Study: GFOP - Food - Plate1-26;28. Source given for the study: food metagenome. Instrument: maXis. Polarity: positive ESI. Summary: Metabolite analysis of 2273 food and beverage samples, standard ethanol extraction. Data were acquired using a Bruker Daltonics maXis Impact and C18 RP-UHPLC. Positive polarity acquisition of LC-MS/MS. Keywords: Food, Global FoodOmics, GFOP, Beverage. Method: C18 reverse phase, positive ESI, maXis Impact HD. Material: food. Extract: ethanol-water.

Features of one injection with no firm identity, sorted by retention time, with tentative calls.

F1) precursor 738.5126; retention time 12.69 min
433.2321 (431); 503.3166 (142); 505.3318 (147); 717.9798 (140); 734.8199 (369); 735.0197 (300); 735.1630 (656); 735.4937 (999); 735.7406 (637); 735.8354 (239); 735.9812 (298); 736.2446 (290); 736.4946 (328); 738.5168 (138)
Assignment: Ion formula probably C41H73NO8P+. This scan alone may not settle the call. Much of the strong signal is not assigned to this ion.

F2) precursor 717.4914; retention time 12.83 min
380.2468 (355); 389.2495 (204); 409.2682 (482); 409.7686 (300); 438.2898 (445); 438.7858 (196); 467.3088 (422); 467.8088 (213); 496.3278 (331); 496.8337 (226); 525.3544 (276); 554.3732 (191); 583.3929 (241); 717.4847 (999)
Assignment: No confident formula. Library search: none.

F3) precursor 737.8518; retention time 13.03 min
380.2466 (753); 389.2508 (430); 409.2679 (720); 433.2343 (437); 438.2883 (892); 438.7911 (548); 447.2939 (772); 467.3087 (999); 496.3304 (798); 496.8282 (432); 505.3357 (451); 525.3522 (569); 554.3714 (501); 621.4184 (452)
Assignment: No confident formula. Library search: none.

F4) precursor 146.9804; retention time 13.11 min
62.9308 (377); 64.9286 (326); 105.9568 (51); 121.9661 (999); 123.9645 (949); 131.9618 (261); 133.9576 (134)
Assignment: Reads as inorganic or metal-containing ion. Confidence 0.80.
